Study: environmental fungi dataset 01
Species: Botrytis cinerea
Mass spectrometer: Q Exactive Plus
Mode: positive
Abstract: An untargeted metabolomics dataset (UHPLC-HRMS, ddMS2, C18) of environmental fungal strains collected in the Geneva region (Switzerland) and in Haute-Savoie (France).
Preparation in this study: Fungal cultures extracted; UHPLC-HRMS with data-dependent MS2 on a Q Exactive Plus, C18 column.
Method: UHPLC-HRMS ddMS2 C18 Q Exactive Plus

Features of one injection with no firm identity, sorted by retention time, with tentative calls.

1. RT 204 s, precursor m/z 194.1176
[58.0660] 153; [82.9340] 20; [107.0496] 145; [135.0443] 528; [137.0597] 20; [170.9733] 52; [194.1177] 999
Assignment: By mass alone: 107.0496 C7H7O+. No confident formula. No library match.

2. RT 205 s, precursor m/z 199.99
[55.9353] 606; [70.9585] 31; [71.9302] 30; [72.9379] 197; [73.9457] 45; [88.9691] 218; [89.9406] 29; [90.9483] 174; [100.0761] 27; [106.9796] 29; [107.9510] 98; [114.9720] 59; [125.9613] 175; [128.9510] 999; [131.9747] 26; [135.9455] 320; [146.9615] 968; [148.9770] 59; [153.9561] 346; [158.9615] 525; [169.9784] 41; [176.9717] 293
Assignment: Reads as inorganic or metal-containing ion.

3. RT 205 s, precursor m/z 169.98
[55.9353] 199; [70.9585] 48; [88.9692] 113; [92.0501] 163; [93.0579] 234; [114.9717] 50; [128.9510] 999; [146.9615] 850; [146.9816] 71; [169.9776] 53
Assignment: Reads as inorganic or metal-containing ion.

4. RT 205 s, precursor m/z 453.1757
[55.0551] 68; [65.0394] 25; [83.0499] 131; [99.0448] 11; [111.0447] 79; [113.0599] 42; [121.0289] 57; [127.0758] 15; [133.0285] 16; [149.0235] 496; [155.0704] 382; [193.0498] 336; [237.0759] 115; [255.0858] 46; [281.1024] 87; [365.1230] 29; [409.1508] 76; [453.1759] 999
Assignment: By mass alone: 155.0704 C8H11O3+, 113.0599 C6H9O2+, 111.0447 C6H7O2+. No confident formula. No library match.

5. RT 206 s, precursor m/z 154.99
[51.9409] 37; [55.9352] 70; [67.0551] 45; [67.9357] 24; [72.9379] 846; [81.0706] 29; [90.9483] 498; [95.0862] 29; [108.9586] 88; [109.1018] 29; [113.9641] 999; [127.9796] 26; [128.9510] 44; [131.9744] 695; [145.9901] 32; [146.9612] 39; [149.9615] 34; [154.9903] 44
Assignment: Reads as inorganic or metal-containing ion.

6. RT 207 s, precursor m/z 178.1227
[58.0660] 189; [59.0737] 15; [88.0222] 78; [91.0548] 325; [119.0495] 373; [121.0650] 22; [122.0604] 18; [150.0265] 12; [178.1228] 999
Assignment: By mass alone: 121.0650 C8H9O+, 91.0548 C7H7+. Possible markers: 91.0548 (benzyl or tropylium). No confident formula. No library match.

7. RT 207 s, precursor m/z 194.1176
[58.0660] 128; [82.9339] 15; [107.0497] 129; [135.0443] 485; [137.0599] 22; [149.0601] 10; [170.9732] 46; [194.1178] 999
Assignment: By mass alone: 107.0497 C7H7O+. No confident formula. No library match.

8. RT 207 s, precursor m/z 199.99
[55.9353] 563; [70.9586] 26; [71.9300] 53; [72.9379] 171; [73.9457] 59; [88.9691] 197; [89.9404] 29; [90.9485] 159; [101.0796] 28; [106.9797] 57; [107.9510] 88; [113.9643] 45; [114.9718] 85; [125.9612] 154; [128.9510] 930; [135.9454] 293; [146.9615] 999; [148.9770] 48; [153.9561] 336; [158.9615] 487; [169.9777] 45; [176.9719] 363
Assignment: Reads as inorganic or metal-containing ion.

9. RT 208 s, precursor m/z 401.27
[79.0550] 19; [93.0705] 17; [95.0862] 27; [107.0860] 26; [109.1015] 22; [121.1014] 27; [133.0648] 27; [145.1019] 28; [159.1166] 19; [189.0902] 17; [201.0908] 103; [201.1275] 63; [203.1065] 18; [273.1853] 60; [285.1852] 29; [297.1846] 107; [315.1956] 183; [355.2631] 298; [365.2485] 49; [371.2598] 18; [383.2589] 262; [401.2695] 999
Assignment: By mass alone: 145.1019 C11H13+, 133.0648 C9H9O+, 121.1014 C9H13+, 109.1015 C8H13+, 107.0860 C8H11+, 95.0862 C7H11+, 93.0705 C7H9+. No confident formula. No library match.

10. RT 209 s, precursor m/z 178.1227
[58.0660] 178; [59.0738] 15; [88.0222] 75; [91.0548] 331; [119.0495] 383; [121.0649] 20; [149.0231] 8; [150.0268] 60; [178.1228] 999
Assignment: By mass alone: 121.0649 C8H9O+, 91.0548 C7H7+. Possible markers: 91.0548 (benzyl or tropylium). No confident formula. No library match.

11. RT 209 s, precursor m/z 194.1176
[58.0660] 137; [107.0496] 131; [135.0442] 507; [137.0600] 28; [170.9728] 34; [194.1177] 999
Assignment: By mass alone: 137.0600 C8H9O2+, 107.0496 C7H7O+. No confident formula. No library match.

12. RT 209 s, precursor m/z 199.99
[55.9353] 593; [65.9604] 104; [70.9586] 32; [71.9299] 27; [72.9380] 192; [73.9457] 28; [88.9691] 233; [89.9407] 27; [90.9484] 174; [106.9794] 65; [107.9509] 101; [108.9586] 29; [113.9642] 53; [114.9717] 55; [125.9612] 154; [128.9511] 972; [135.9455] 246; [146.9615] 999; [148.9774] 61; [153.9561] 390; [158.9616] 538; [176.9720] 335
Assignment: Reads as inorganic or metal-containing ion.

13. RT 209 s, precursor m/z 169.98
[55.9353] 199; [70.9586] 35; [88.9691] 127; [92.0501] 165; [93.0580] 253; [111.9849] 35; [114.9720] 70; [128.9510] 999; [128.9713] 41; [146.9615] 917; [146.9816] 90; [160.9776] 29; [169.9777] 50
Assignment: Reads as inorganic or metal-containing ion.

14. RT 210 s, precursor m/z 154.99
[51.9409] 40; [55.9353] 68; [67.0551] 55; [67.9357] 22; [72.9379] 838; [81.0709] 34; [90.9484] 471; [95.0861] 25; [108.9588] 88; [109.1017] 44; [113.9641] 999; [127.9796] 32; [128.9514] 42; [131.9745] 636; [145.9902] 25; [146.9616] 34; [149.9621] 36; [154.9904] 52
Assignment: Reads as inorganic or metal-containing ion.

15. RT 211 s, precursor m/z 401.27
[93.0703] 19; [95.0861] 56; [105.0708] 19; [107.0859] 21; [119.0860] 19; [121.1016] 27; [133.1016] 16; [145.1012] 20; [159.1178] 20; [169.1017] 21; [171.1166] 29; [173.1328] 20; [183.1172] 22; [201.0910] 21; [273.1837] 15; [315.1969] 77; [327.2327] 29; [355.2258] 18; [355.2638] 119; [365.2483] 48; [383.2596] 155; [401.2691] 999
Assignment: By mass alone: 173.1328 C13H17+, 169.1017 C13H13+, 145.1012 C11H13+, 133.1016 C10H13+, 121.1016 C9H13+, 119.0860 C9H11+, 107.0859 C8H11+, 95.0861 C7H11+, 93.0703 C7H9+. No confident formula. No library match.

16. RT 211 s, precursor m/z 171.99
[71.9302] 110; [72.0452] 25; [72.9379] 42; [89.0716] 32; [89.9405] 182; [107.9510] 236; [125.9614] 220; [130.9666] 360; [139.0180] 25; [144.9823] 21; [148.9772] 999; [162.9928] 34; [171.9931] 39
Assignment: Reads as inorganic or metal-containing ion.

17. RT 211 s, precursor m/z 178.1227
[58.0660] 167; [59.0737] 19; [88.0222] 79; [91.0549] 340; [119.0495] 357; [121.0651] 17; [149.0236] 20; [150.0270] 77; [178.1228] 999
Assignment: By mass alone: 91.0549 C7H7+. Possible markers: 91.0549 (benzyl or tropylium). No confident formula. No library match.

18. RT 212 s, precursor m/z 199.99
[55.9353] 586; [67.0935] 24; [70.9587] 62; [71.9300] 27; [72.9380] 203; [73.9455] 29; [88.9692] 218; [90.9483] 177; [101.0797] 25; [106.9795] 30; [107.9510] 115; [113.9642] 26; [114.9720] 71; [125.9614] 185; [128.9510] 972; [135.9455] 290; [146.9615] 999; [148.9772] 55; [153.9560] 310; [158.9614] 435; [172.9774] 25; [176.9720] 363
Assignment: Reads as inorganic or metal-containing ion.

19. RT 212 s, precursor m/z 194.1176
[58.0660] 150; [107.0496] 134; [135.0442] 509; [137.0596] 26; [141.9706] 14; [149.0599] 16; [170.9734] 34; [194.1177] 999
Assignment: By mass alone: 107.0496 C7H7O+. No confident formula. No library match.

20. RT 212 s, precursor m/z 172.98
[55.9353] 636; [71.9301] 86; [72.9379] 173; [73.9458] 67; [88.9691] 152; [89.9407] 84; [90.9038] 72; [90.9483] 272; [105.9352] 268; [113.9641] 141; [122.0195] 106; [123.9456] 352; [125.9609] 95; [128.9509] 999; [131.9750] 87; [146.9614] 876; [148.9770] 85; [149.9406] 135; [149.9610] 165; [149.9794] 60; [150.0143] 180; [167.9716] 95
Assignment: Reads as inorganic or metal-containing ion.

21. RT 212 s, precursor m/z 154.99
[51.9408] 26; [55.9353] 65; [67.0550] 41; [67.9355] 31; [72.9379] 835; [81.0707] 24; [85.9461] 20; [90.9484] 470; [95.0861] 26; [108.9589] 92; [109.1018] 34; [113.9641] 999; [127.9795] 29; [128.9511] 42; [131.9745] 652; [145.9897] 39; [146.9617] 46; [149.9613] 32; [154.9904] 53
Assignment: Reads as inorganic or metal-containing ion.

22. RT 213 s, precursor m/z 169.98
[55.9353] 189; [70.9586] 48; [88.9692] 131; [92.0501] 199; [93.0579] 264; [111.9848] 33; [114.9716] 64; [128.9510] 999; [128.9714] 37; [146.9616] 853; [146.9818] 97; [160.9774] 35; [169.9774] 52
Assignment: Reads as inorganic or metal-containing ion.
